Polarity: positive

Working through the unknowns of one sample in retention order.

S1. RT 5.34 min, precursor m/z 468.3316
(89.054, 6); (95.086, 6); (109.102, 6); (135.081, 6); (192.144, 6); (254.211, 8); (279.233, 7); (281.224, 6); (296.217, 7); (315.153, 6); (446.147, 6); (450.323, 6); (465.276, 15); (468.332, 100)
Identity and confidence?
Low-mass fragments fit 135.081 C9H11O+, 95.086 C7H11+. Formula: undetermined. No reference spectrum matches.

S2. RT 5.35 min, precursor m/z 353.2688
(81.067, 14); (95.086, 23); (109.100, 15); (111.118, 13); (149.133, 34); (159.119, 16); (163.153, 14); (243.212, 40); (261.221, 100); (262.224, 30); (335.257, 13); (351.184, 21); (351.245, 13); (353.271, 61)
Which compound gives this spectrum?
Precursor loses H2O to 335.257. Low-mass fragments fit 109.100 C8H13+. Formula: undetermined. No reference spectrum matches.

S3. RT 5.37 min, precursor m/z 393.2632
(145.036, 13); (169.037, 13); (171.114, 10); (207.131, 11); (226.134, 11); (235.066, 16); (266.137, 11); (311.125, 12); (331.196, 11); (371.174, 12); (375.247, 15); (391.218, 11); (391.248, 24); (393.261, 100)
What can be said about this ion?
Tentative composition C23H37O5+. Some main peaks are unassigned, so the spectrum may be mixed.

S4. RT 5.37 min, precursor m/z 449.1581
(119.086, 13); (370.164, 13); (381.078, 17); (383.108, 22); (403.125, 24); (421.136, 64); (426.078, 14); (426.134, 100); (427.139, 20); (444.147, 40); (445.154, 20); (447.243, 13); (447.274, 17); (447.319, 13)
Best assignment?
Low-mass fragments fit 119.086 C9H11+. Formula: undetermined. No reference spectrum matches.

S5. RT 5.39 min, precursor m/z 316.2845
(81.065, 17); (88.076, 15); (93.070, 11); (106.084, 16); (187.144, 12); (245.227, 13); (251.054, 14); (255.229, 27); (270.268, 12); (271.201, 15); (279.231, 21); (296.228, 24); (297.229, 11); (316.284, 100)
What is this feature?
Tentative composition C18H38NO3+. Some main peaks are unassigned, so the spectrum may be mixed.

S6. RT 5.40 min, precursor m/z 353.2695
(109.099, 11); (121.101, 8) [C9H13+]; (131.087, 7); (137.132, 9) [C10H17+]; (145.102, 8); (149.134, 8); (163.147, 6) [C12H19+]; (173.134, 9); (175.151, 9); (233.225, 12) [C17H29+]; (243.212, 20); (261.221, 100) [C18H29O+ (C3H8O3 lost)]; (262.223, 19); (353.268, 45) [precursor]
Best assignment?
Tentatively the lipid MG 18:3 (C21H36O4, [M+H]+). This scan alone may not settle the call.

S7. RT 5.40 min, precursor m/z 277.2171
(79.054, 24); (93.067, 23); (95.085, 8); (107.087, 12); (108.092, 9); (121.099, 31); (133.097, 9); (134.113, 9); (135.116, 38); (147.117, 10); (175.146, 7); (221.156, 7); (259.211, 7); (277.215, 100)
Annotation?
The ion is C18H29O2+.

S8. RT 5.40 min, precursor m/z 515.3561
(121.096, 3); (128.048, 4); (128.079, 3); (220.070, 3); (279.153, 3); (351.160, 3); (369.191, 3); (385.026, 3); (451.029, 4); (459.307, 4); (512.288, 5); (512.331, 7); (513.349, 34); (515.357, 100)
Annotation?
Tentative composition C28H51O8+. This scan alone may not settle the call.

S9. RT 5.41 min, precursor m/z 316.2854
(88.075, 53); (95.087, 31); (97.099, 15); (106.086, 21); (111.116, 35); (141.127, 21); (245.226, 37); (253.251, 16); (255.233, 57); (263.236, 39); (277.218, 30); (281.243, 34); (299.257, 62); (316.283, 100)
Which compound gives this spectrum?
Tentative composition C18H38NO3+.

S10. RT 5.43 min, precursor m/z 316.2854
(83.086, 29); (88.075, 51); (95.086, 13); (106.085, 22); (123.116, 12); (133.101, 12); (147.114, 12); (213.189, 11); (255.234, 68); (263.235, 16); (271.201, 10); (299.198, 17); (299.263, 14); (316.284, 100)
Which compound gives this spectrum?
Tentative composition C18H38NO3+.

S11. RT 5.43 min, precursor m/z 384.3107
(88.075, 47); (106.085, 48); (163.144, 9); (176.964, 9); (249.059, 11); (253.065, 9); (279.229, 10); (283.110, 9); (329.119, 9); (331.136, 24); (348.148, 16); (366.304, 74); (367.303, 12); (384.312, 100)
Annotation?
Low-mass fragments fit 88.075 C4H10NO+. Formula: undetermined. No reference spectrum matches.

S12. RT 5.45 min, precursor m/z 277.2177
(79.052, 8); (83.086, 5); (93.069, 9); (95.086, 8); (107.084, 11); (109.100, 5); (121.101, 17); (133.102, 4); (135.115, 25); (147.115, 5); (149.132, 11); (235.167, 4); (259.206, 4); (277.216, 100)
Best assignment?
Precursor loses H2O to 259.206. Low-mass fragments fit 121.101 C9H13+. Formula: undetermined. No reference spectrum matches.

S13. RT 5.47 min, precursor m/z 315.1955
(88.075, 8); (106.086, 4); (139.111, 5) [C9H15O+]; (187.111, 58) [C13H15O+]; (188.111, 5); (199.113, 5); (213.126, 10) [C15H17O+]; (227.145, 5); (255.235, 8); (269.190, 4) [C19H25O+ (CH2O2 lost)]; (277.214, 6); (279.232, 4); (296.233, 3); (315.195, 100) [precursor]
Annotation?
[M+H]+ of C20H26O3; probably CC(C)c1ccc2c(c1)C(=O)CC1C(C)(C(=O)O)CCCC21C or a near isomer. Likely class: Prenol lipids.
Candidates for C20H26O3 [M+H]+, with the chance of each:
CC(C)c1ccc2c(c1)C(=O)CC1C(C)(C(=O)O)CCCC21C, p=43%
CC(C)c1ccc2c(c1)C(=O)C(O)C1C(C)(C=O)CCCC21C, p=5%
none of these, p=52%

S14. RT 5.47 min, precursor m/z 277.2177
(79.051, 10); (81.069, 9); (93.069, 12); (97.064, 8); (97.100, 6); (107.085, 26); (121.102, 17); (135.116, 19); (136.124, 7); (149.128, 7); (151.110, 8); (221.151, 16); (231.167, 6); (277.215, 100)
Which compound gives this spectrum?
Low-mass fragments fit 135.116 C10H15+. Formula: undetermined. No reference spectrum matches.

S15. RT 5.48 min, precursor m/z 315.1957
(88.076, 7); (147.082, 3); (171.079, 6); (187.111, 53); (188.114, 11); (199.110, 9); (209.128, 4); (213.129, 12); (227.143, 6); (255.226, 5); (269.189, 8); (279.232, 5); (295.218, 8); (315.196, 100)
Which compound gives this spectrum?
Precursor loses CH2O2 to 269.189. Formula: undetermined. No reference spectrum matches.
